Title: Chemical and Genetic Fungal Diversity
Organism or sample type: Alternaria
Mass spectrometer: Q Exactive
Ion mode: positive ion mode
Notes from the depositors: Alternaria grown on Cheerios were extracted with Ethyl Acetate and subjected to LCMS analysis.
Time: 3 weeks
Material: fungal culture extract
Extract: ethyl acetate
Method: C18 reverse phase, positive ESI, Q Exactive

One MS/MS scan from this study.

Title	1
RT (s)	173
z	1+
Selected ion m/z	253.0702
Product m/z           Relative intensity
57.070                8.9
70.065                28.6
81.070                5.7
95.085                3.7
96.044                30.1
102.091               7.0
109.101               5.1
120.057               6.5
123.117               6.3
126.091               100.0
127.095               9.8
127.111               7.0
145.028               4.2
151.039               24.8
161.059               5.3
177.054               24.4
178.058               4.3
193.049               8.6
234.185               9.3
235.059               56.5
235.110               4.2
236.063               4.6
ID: Precursor loses H2O to 235.059. Small ions: 102.091 C5H12NO+, 96.044 C5H6NO+, 81.070 C6H9+, 70.065 C4H8N+, 57.070 C4H9+.
